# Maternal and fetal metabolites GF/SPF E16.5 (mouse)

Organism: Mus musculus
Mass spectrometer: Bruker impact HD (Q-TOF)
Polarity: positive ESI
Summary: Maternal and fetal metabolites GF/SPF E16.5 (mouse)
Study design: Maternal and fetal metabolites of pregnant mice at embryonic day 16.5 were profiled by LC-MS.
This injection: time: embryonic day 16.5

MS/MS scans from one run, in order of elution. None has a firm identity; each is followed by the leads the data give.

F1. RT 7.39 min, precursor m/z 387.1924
160.093 6
175.016 35
176.987 7
187.023 5
231.075 9 C12H11N2O3+
246.943 6
270.920 6
275.069 19
276.071 9
283.275 11
311.197 8
320.985 7
321.139 10
331.128 100 C17H19N2O5+ (C4H8 lost)
335.055 8
335.121 7
338.992 12
342.357 6
362.074 7
363.076 6
385.274 6
387.189 64 C21H27N2O5+ (precursor)
Result: Tentative composition C21H27N2O5+. Confidence 0.59.

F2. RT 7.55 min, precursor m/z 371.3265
85.029 10 C4H5O2+
175.993 4
268.262 100 C17H34NO+
269.267 17
371.328 22 C21H43N2O3+ (precursor)
Result: Tentative composition C21H43N2O3+. A better scan would help confirm this. Confidence 0.78.

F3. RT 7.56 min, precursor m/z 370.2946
85.028 25 C4H5O2+
123.084 5
125.037 6
131.026 5
143.033 5 C6H7O4+
146.931 5
191.181 8
268.230 5
268.262 77 C17H34NO+
269.244 5
269.268 21
270.133 5
274.057 6
274.974 5
279.976 6
295.041 5
299.938 5
304.006 6
307.925 5
321.151 5
322.908 5
370.294 100 C21H40NO4+ (precursor)
Result: Tentative composition C21H40NO4+. Confidence 0.83.

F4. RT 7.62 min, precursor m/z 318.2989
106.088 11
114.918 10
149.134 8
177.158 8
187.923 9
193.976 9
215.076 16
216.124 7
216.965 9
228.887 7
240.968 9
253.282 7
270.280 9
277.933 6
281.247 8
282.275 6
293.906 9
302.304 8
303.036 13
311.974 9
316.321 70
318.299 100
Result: Tentative composition C18H40NO3+. A better scan would help confirm this.

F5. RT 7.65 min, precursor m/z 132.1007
80.006 10
86.095 100 C5H12N+ (CH2O2 lost)
90.906 8
97.008 8
98.019 7
102.053 7
109.031 10
111.021 8
113.961 7
120.024 18
132.102 68 C6H14NO2+ (precursor)
Result: [M+H]+ of C6H13NO2; a weak lead is Leucine, CC(C)CC(N)C(=O)O or something close to it. A better scan would help confirm this. Confidence 0.54.
Structure candidates for C6H13NO2 [M+H]+, most likely first: Leucine, CC(C)CC(N)C(=O)O (54%) | Isoleucine, CCC(C)C(N)C(=O)O (4%) | none of these (42%)

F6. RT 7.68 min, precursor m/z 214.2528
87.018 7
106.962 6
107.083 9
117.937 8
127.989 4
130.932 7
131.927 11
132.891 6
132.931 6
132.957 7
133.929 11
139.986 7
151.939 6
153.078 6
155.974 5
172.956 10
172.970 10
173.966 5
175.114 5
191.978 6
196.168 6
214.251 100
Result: Tentative composition C14H32N+.

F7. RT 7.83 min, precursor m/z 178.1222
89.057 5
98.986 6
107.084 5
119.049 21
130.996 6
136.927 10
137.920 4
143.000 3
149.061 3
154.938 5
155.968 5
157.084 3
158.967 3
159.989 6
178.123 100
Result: Tentative composition C11H16NO+.

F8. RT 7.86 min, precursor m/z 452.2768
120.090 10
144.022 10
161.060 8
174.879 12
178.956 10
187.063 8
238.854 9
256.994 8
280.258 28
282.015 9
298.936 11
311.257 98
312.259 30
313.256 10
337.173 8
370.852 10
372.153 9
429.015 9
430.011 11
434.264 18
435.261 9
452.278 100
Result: Ion formula C21H43NO7P+; adduct and structure open.

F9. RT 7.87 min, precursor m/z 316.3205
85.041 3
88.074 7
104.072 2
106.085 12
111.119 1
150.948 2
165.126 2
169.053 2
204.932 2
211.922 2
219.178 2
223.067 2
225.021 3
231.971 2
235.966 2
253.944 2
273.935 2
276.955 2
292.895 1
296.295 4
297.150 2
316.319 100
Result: Tentative composition C19H42NO2+.

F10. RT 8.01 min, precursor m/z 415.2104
83.046 6
119.084 100 C9H11+
120.088 13
127.038 4 C6H7O3+
133.071 4
134.048 5
135.079 34 C9H11O+
145.057 5
213.860 7
229.947 5
239.062 5
245.835 5
248.836 5
281.140 6
299.121 5
310.315 4
328.850 4
355.137 5
371.255 6
373.272 4
397.201 4 C24H29O5+ (H2O lost)
415.215 10 C24H31O6+ (precursor)
Result: Likely formula C24H30O6 ([M+H]+, ion C24H31O6+). Confidence 0.82.

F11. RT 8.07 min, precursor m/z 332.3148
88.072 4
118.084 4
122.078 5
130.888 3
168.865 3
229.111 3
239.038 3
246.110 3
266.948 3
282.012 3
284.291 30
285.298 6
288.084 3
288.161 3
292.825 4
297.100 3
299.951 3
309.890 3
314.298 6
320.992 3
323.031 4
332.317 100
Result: Ion formula C19H42NO3+; adduct and structure open. A better scan would help confirm this.

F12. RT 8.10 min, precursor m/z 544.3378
124.999 6 C2H6O4P+
184.072 100 C5H15NO4P+
428.052 4
498.493 21
498.976 4
507.501 7
510.004 8
544.340 54 C28H51NO7P+ (precursor)
Result: Likely formula C28H50NO7P ([M+H]+, ion C28H51NO7P+). Confidence 0.83.

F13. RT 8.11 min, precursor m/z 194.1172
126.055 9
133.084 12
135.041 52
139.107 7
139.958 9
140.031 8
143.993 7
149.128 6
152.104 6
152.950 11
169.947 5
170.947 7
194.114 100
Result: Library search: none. No confident formula. Mass differences fit C5H8 to 126.055.

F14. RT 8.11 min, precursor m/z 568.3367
95.010 9
117.956 7
125.005 7
184.072 100 C5H15NO4P+
185.073 10
235.134 9 C14H19O3+
271.107 7 C13H20O4P+
333.901 7
338.805 7
385.276 8
469.300 9
484.750 7
508.860 7
514.695 8
514.745 7
517.113 7
519.847 8
526.482 7
539.501 11
548.109 8
566.316 14
568.338 65 C30H51NO7P+ (precursor)
Result: A weak lead: LPC 22:6, C30H50NO7P, [M+H]+. Confidence 0.58.

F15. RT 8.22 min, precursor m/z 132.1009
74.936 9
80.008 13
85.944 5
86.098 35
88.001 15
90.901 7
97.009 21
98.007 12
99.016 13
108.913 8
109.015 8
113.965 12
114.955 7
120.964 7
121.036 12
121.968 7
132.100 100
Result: Tentative composition C6H14NO2+. A better scan would help confirm this.

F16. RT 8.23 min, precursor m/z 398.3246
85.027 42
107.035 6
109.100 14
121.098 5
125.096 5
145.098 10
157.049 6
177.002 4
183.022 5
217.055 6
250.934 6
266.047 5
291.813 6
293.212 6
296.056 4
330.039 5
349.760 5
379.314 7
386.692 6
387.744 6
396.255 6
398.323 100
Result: A weak lead: CAR 16:1, C23H44NO4, [M]+.

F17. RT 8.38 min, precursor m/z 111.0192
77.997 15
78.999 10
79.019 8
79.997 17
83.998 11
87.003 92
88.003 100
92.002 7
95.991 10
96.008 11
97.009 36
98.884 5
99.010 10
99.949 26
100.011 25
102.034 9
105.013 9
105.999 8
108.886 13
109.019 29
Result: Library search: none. No confident formula.

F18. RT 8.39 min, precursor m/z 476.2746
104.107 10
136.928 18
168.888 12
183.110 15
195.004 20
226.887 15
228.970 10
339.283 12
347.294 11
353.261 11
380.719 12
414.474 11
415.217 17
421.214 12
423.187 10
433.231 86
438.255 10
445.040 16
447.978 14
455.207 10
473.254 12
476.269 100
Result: A weak lead: LPE 16:0, C21H44NO7P, [M+Na]+.

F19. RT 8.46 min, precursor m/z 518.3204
104.107 15 C5H14NO+
163.105 4
184.077 5
252.952 4
313.272 6 C19H37O3+
343.126 4
405.157 4
410.999 6
412.024 4
459.244 68 C21H41NaO7P+ (C3H9N lost)
460.251 6
461.247 6
470.221 5
473.761 6
478.976 4
486.747 5
498.488 5
498.999 5
504.340 7
515.316 7
515.815 10
518.322 100 C24H50NNaO7P+ (precursor)
Result: Likely the lipid LPC 16:0 (C24H50NO7P, [M+Na]+). Confidence 0.89.

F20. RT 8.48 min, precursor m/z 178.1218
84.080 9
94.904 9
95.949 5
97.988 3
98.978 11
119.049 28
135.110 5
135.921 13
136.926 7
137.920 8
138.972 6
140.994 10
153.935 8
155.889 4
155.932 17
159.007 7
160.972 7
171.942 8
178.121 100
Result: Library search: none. No confident formula. Mass differences fit C3H9N to 119.049.

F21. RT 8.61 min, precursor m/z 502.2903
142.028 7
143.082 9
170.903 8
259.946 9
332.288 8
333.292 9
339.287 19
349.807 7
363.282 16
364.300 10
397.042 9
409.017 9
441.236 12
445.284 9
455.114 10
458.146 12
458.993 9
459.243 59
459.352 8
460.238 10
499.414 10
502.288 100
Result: Ion formula C23H46NNaO7P+; adduct and structure open. This ion alone may not settle the call.

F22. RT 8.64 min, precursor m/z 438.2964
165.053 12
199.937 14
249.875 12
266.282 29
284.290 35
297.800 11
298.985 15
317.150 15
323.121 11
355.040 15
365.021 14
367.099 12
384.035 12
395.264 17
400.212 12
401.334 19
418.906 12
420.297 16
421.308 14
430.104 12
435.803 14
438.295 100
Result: Ion formula C21H45NO6P+; adduct and structure open. A better scan would help confirm this. Much of the strong signal is not assigned to this ion.
